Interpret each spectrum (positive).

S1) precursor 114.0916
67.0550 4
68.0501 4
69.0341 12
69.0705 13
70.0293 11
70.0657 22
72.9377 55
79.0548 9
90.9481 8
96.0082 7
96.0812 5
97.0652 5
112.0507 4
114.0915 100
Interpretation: Likely formula C6H11NO ([M+H]+, ion C6H12NO+). Eluted at 0.6 min.

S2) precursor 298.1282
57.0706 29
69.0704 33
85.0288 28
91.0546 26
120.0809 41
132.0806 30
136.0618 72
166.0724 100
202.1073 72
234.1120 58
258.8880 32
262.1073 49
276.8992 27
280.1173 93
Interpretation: Likely formula C14H19NO6 ([M+H]+, ion C14H20NO6+). A better scan would help confirm this. Eluted at 0.5 min.
Possible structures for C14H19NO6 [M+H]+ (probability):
0.16 O=C(O)C(Cc1ccccc1)NCC(=O)C(O)C(O)CO
0.12 O=C(O)C(Cc1ccccc1)NCC1(O)OCC(O)C1O
0.72 other
Fragment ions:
57.0706 C4H9+
69.0704 C5H9+
85.0288 C4H5O2+
91.0546 C7H7+
120.0809 C8H10N+
132.0806 C9H10N+
136.0618 C4H10NO4+
166.0724 C5H12NO5+
202.1073 C9H16NO4+
262.1073 C14H16NO4+

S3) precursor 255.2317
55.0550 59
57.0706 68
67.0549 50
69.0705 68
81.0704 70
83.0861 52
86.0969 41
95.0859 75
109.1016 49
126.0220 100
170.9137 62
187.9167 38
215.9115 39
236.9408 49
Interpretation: Small ions: 109.1016 C8H13+, 95.0859 C7H11+, 83.0861 C6H11+, 81.0704 C6H9+, 69.0705 C5H9+, 67.0549 C5H7+, 57.0706 C4H9+, 55.0550 C4H7+. Eluted at 0.5 min.

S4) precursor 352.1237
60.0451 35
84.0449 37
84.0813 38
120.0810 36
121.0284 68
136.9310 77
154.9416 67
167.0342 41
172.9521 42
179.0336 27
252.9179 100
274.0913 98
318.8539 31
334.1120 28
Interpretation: Likely formula C13H21NO10 ([M+H]+, ion C13H22NO10+). Some main peaks are unassigned, so the spectrum may be mixed. Eluted at 0.5 min.

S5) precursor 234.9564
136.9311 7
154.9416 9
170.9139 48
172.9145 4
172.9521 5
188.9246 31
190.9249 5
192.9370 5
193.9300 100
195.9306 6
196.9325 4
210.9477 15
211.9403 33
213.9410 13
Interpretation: Likely inorganic or metal-containing ion. Eluted at 0.5 min.

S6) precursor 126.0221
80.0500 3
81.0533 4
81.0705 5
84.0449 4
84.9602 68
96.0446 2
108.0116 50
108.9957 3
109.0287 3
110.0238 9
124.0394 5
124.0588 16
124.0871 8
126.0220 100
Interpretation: Ion formula C2H8NO3S+; adduct and structure open. Eluted at 0.6 min.

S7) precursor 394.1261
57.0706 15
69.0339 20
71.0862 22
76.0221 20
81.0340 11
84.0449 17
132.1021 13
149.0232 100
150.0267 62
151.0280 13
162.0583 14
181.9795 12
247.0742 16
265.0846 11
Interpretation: Precursor loses C5H7NO3 to 265.0846. Small ions: 84.0449 C4H6NO+, 81.0340 C5H5O+, 71.0862 C5H11+, 69.0339 C4H5O+, 57.0706 C4H9+. Eluted at 0.6 min.

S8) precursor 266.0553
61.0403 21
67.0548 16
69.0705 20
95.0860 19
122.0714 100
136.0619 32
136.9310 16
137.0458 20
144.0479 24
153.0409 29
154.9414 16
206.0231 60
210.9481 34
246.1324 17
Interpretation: Small ions: 122.0714 C6H8N3+. Eluted at 0.5 min.

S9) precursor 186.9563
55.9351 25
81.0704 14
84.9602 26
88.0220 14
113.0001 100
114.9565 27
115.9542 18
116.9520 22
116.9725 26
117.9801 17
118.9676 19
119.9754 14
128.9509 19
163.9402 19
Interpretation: Likely inorganic or metal-containing ion. Eluted at 0.5 min.

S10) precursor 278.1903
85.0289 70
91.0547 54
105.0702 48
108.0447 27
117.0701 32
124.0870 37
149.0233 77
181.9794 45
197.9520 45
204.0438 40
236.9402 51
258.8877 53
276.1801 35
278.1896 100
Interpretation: Ion formula C20H24N+; adduct and structure open. A better scan would help confirm this. Some main peaks are unassigned, so the spectrum may be mixed. Eluted at 0.6 min.

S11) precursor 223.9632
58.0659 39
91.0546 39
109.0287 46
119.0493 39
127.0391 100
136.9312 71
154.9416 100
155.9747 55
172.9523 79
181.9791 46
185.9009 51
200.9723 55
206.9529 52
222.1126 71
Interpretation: Unknown. Eluted at 0.5 min.

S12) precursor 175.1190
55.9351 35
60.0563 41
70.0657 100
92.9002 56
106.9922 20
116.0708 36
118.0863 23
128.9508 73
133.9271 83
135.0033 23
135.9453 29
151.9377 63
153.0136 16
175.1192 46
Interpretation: Likely formula C6H14N4O2 ([M+H]+, ion C6H15N4O2+). Some main peaks are unassigned, so the spectrum may be mixed. Eluted at 0.6 min.

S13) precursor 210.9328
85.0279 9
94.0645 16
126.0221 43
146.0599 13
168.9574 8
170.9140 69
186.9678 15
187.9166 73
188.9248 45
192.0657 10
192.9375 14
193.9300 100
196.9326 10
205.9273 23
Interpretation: Unknown. Eluted at 0.5 min.

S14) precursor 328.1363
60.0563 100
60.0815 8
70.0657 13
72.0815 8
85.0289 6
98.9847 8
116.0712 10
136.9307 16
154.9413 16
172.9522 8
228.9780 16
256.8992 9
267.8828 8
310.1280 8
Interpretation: Small ions: 116.0712 C5H10NO2+, 85.0289 C4H5O2+, 72.0815 C4H10N+, 70.0657 C4H8N+, 60.0815 C3H10N+. Eluted at 0.6 min.

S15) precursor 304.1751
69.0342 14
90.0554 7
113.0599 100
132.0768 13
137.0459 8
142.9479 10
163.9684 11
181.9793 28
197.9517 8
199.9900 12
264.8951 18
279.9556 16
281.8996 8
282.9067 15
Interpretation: Tentatively C=C(C)C(=O)OCCOCCOCCOC(=O)C(=C)C (C14H22O6, [M+NH4]+). Eluted at 0.5 min.

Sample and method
Mass spectrometer: Q Exactive
Method: C8 column, positive mode, Q Exactive
Run type: pooled QC
Study: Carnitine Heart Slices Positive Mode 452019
